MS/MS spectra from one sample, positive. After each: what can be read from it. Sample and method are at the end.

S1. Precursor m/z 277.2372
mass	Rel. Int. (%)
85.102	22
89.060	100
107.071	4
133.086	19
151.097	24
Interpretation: [M+H]+ of C15H32O4, probably 2-[2-(2-nonoxyethoxy)ethoxy]ethanol, CCCCCCCCCOCCOCCOCCO. Class: Organooxygen compounds. Retention 10.0 min.
Peaks: 85.102: C6H13+ (*CCCCCC); 107.071: C4H11O3+ (*OCCOCCO); 151.097: C6H15O4+ (*OCCOCCOCCO)
Possible structures for C15H32O4 [M+H]+ (probability): 2-[2-(2-nonoxyethoxy)ethoxy]ethanol, CCCCCCCCCOCCOCCOCCO: 0.74; 2-[2-[2-(2-methyloctoxy)ethoxy]ethoxy]ethanol, CCCCCCC(C)COCCOCCOCCO: 0.03; not listed: 0.23

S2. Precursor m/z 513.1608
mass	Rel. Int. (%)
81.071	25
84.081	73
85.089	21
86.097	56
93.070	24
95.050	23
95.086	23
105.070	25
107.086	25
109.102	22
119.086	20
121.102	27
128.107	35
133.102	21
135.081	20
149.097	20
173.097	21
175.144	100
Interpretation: Fragments with one fitting formula: 149.097 C10H13O+, 135.081 C9H11O+, 128.107 C7H14NO+, 121.102 C9H13+, 119.086 C9H11+, 109.102 C8H13+, 107.086 C8H11+, 105.070 C8H9+, 95.086 C7H11+, 95.050 C6H7O+, 93.070 C7H9+, 86.097 C5H12N+, 84.081 C5H10N+. Commonly read as 86.097 (leucine or isoleucine immonium), 84.081 (lysine or pipecolate immonium), though other structures fit. Retention 9.7 min.

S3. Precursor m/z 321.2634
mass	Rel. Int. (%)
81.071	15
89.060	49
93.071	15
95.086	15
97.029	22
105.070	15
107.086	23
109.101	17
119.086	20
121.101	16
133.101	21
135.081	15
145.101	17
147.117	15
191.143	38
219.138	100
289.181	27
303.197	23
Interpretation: C17H37O5+; most likely C17H36O5 as [M+H]+. No structure assigned. Class: Organooxygen compounds. A better scan would help confirm this. Retention 10.0 min.
Peaks: 81.071: C6H9+; 93.071: C7H9+; 95.086: C7H11+; 97.029: C5H5O2+; 105.070: C8H9+; 107.086: C8H11+; 109.101: C8H13+; 119.086: C9H11+; 121.101: C9H13+; 135.081: C9H11O+; 147.117: C11H15+
Possible structures for C17H36O5 [M+H]+ (probability): 2-[2-[2-(2-nonoxyethoxy)ethoxy]ethoxy]ethanol, CCCCCCCCCOCCOCCOCCOCCO: 0.24; not listed: 0.76

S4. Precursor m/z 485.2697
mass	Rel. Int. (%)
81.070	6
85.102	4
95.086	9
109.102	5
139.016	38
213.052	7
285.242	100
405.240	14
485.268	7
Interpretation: Fragments with one fitting formula: 95.086 C7H11+, 81.070 C6H9+. Retention 9.7 min.

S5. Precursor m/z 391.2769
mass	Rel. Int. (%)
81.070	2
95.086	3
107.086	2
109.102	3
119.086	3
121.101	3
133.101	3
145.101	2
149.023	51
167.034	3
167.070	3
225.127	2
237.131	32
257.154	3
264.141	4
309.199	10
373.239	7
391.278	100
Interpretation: Fragments with one fitting formula: 149.023 C8H5O3+, 121.101 C9H13+, 119.086 C9H11+, 95.086 C7H11+. Commonly read as 149.023 (phthalate), though other structures fit. Retention 9.9 min.

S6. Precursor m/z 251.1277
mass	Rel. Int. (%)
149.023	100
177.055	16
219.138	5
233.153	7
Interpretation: C14H19O4+; most likely C14H18O4 as [M+H]+. No structure assigned. Class: Benzene and substituted derivatives. Retention 10.1 min.
Peaks: 149.023: C8H5O3+; 177.055: C10H9O3+ (C4H10O lost)
Possible structures for C14H18O4 [M+H]+ (probability): 2-O-butyl 1-O-ethyl benzene-1,2-dicarboxylate, CCCCOC(=O)c1ccccc1C(=O)OCC: 0.30; 1-O-ethyl 2-O-(2-methylpropyl) benzene-1,2-dicarboxylate, CCOC(=O)c1ccccc1C(=O)OCC(C)C: 0.04; not listed: 0.66

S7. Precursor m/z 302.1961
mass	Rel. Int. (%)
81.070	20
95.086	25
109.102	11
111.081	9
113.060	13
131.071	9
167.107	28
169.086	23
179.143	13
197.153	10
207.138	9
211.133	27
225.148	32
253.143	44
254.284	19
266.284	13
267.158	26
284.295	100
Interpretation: C15H28NO5+; most likely C15H24O5 as [M+NH4]+. No structure assigned. Retention 10.0 min.
Peaks: 81.070: C6H9+; 95.086: C7H11+; 109.102: C8H13+; 111.081: C7H11O+; 113.060: C6H9O2+; 131.071: C6H11O3+; 167.107: C10H15O2+; 169.086: C9H13O3+; 179.143: C12H19O+; 197.153: C12H21O2+; 207.138: C13H19O2+ (C2H9NO3 lost); 211.133: C12H19O3+ (C3H9NO2 lost); 253.143: C14H21O4+ (CH7NO lost)

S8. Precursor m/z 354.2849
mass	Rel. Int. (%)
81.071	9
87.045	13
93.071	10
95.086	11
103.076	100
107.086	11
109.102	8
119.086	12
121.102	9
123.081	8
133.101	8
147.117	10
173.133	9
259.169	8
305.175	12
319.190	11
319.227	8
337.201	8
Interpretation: Fragments with one fitting formula: 147.117 C11H15+, 123.081 C8H11O+, 121.102 C9H13+, 119.086 C9H11+, 109.102 C8H13+, 107.086 C8H11+, 103.076 C5H11O2+, 95.086 C7H11+, 93.071 C7H9+, 87.045 C4H7O2+, 81.071 C6H9+. Retention 9.9 min.

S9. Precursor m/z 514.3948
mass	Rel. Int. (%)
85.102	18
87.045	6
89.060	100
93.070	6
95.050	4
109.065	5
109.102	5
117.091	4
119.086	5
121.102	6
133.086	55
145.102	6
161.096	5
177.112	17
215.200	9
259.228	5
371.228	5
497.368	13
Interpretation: [M+NH4]+ of C25H52O9; a weak lead is CCCCCCCCCOCCOCCOCCOCCOCCOCCOCCOCCO or something close to it. Class: Organooxygen compounds. Retention 10.0 min.
Peaks: 85.102: C6H13+; 87.045: C4H7O2+; 89.060: C4H9O2+; 93.070: C7H9+; 95.050: C6H7O+; 109.065: C7H9O+; 109.102: C8H13+; 117.091: C6H13O2+; 119.086: C9H11+; 121.102: C9H13+; 177.112: C8H17O4+; 215.200: C13H27O2+; 259.228: C15H31O3+; 371.228: C16H35O9+; 497.368: C25H53O9+ (NH3 lost)
Possible structures for C25H52O9 [M+NH4]+ (probability): CCCCCCCCCOCCOCCOCCOCCOCCOCCOCCOCCO: 0.27; not listed: 0.73

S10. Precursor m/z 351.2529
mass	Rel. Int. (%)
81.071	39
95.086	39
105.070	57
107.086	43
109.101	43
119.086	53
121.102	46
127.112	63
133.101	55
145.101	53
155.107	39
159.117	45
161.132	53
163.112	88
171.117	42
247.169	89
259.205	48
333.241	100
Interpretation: C21H35O4+; most likely C21H34O4 as [M+H]+. No structure assigned. Retention 9.9 min.
Peaks: 81.071: C6H9+; 95.086: C7H11+; 105.070: C8H9+; 107.086: C8H11+; 109.101: C8H13+; 119.086: C9H11+; 121.102: C9H13+; 127.112: C8H15O+; 155.107: C9H15O2+; 161.132: C12H17+; 163.112: C11H15O+; 171.117: C13H15+; 247.169: C16H23O2+

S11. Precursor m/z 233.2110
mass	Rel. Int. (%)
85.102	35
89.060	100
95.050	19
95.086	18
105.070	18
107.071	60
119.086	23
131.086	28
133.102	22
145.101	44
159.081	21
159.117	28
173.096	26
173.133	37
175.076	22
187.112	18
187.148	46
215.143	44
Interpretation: [M+H]+ of C13H28O3; a weak lead is 2-(2-nonoxyethoxy)ethanol, CCCCCCCCCOCCOCCO or something close to it. Retention 10.0 min.

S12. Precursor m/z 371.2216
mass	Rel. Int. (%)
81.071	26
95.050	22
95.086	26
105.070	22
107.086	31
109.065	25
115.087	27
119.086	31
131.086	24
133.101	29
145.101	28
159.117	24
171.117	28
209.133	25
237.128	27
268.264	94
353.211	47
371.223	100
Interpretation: The ion is C23H31O4+. Retention 9.8 min.
Peaks: 81.071: C6H9+; 95.050: C6H7O+; 95.086: C7H11+; 105.070: C8H9+; 107.086: C8H11+; 109.065: C7H9O+; 119.086: C9H11+; 131.086: C10H11+; 171.117: C13H15+; 209.133: C16H17+; 237.128: C17H17O+; 353.211: C23H29O3+ (H2O lost); 371.223: C23H31O4+ (precursor)

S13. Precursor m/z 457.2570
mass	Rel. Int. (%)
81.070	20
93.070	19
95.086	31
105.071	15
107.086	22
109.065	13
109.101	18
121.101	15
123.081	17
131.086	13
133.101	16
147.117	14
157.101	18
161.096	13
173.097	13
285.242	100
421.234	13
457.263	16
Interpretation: A weak lead: LPG 14:0, C20H41O9P, [M+H]+. Retention 9.9 min.
Peaks: 81.070: C6H9+; 93.070: C7H9+; 95.086: C7H11+; 105.071: C8H9+; 107.086: C8H11+; 109.065: C7H9O+; 109.101: C8H13+; 121.101: C9H13+; 123.081: C8H11O+; 131.086: C10H11+; 147.117: C11H15+; 285.242: C17H33O3+

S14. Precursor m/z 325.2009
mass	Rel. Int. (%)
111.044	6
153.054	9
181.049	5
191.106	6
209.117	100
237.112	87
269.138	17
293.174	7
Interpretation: C18H29O5+; most likely C18H28O5 as [M+H]+. No structure assigned. Retention 10.1 min.
Peaks: 111.044: C6H7O2+; 153.054: C8H9O3+; 181.049: C9H9O4+; 191.106: C12H15O2+; 209.117: C12H17O3+; 237.112: C13H17O4+ (C5H12O lost)

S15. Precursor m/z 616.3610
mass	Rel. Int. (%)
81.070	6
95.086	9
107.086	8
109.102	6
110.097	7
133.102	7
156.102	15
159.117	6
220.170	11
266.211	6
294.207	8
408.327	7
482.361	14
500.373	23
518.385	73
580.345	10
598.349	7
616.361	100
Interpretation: Best ion formula, uncertain: C31H55NO9P+. Another ion of the same compound would help confirm this. Retention 10.0 min.
Peaks: 81.070: C6H9+; 95.086: C7H11+; 107.086: C8H11+; 109.102: C8H13+; 110.097: C7H12N+; 156.102: C8H14NO2+; 220.170: C14H22NO+; 266.211: C16H28NO2+; 294.207: C17H28NO3+; 408.327: C28H42NO+; 518.385: C31H52NO5+ (H3PO4 lost); 616.361: C31H55NO9P+ (precursor)

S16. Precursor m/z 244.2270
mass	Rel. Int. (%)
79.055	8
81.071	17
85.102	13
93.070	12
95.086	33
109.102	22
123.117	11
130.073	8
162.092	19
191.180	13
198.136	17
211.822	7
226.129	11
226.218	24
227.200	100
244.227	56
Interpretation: [M+H]+ of C14H29NO2; a weak lead is N-lauroylethanolamine, CCCCCCCCCCCC(=O)NCCO or something close to it. Class: Organonitrogen compounds. Retention 9.8 min.
Peaks: 79.055: C6H7+; 81.071: C6H9+; 85.102: C6H13+; 93.070: C7H9+; 95.086: C7H11+; 109.102: C8H13+; 123.117: C9H15+; 191.180: C14H23+ (2 H2O + NH3 lost); 226.218: C14H28NO+ (H2O lost); 227.200: C14H27O2+ (NH3 lost); 244.227: C14H30NO2+ (precursor)

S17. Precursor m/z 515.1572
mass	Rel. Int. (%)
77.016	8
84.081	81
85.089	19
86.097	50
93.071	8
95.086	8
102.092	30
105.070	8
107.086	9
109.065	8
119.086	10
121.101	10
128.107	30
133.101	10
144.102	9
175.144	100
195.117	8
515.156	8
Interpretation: Fragments with one fitting formula: 144.102 C7H14NO2+, 128.107 C7H14NO+, 121.101 C9H13+, 119.086 C9H11+, 109.065 C7H9O+, 107.086 C8H11+, 105.070 C8H9+, 102.092 C5H12NO+, 95.086 C7H11+, 93.071 C7H9+, 86.097 C5H12N+, 84.081 C5H10N+. Commonly read as 86.097 (leucine or isoleucine immonium), 84.081 (lysine or pipecolate immonium), though other structures fit. Retention 9.7 min.

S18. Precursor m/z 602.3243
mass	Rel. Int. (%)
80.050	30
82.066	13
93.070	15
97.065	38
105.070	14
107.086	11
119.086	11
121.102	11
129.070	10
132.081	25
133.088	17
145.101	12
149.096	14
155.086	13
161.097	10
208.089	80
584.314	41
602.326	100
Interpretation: Formula candidates: C33H49NO7P+ 0.68. The first would be C33H48NO7P as [M+H]+. Assuming C33H49NO7P+: fragments: 584.314 C33H47NO6P+, 155.086 C12H11+, 149.096 C10H13O+, 132.081 C9H10N+, 129.070 C10H9+, 121.102 C9H13+, 119.086 C9H11+, 107.086 C8H11+, 105.070 C8H9+, 97.065 C6H9O+, 93.070 C7H9+, 82.066 C5H8N+, 80.050 C5H6N+. Retention 9.9 min.

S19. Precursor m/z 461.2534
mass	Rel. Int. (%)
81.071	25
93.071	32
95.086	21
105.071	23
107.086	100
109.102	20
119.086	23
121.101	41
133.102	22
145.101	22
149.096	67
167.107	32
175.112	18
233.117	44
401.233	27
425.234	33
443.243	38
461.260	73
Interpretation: Neutral losses: 2 H2O to 425.234, C2H4O2 to 401.233. Formula candidates: C26H37O7+ 0.94. Assuming C26H37O7+: peaks explained: 443.243 C26H35O6+, 425.234 C26H33O5+, 401.233 C24H33O5+, 233.117 C14H17O3+, 175.112 C12H15O+, 167.107 C10H15O2+, 149.096 C10H13O+, 121.101 C9H13+, 119.086 C9H11+, 109.102 C8H13+, 107.086 C8H11+, 105.071 C8H9+, 95.086 C7H11+, 93.071 C7H9+, 81.071 C6H9+. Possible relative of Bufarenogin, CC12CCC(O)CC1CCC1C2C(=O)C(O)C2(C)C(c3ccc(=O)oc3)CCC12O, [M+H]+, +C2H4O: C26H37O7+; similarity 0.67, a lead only. Retention 9.8 min.

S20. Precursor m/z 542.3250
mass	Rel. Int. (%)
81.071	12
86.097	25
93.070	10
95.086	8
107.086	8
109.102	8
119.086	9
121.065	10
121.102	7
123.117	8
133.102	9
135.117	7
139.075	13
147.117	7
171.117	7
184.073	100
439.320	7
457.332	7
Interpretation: C28H49NO7P+; most likely C28H48NO7P as [M+H]+. No structure assigned. Class: Glycerophospholipids. Retention 9.7 min.
Peaks: 81.071: C6H9+; 86.097: C5H12N+; 93.070: C7H9+; 95.086: C7H11+; 107.086: C8H11+; 109.102: C8H13+; 119.086: C9H11+; 121.065: C8H9O+; 121.102: C9H13+; 123.117: C9H15+; 135.117: C10H15+; 139.075: C8H11O2+; 147.117: C11H15+; 171.117: C13H15+; 184.073: C5H15NO4P+

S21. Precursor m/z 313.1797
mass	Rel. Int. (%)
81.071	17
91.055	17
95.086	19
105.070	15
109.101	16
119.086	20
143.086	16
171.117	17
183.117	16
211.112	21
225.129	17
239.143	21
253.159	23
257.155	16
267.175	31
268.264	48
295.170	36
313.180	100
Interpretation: The ion is C20H25O3+. Retention 9.8 min.
Peaks: 81.071: C6H9+; 91.055: C7H7+; 95.086: C7H11+; 105.070: C8H9+; 109.101: C8H13+; 119.086: C9H11+; 143.086: C11H11+; 171.117: C13H15+; 183.117: C14H15+; 211.112: C15H15O+; 225.129: C16H17O+ (C4H8O2 lost); 239.143: C17H19O+ (C3H6O2 lost); 253.159: C18H21O+ (C2H4O2 lost); 257.155: C17H21O2+ (C3H4O lost); 267.175: C19H23O+ (CH2O2 lost); 295.170: C20H23O2+ (H2O lost); 313.180: C20H25O3+ (precursor)

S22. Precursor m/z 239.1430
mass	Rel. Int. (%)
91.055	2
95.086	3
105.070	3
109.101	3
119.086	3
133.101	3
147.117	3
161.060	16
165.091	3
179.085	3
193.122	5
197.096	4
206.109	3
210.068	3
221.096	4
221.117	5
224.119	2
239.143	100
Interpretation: Best ion formula, uncertain: C17H19O+. A better scan would help confirm this. Retention 9.9 min.

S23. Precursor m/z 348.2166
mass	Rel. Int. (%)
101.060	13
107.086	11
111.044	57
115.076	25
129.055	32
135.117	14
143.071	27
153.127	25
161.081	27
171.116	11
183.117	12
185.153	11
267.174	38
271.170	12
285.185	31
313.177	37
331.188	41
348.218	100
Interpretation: C20H30NO4+; most likely C20H26O4 as [M+NH4]+. No structure assigned. Retention 9.7 min.
Peaks: 101.060: C5H9O2+; 107.086: C8H11+; 111.044: C6H7O2+; 115.076: C6H11O2+; 129.055: C6H9O3+; 135.117: C10H15+; 143.071: C7H11O3+; 153.127: C10H17O+; 161.081: C7H13O4+; 171.116: C13H15+; 183.117: C14H15+; 185.153: C11H21O2+; 267.174: C19H23O+ (CH7NO3 lost); 271.170: C18H23O2+ (C2H7NO2 lost); 285.185: C19H25O2+ (CH5NO2 lost); 348.218: C20H30NO4+ (precursor)

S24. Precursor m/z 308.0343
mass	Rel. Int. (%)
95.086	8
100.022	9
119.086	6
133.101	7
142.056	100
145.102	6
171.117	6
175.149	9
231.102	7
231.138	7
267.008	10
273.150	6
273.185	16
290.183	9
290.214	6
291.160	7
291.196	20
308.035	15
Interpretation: Fragments with one fitting formula: 95.086 C7H11+. Retention 9.7 min.

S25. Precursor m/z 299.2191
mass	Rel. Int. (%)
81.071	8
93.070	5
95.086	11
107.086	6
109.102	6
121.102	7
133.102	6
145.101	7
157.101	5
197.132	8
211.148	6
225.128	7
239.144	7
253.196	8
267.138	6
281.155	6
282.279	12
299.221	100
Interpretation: The ion is C15H32NaO4+. Another ion of the same compound would help confirm this. Retention 10.0 min.

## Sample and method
Source given for the study: environmental samples
Mass spectrometer: Q Exactive
Preparation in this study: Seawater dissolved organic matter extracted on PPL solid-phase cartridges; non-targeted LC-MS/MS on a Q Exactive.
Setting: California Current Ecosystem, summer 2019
Extract: PPL solid-phase extraction
Material: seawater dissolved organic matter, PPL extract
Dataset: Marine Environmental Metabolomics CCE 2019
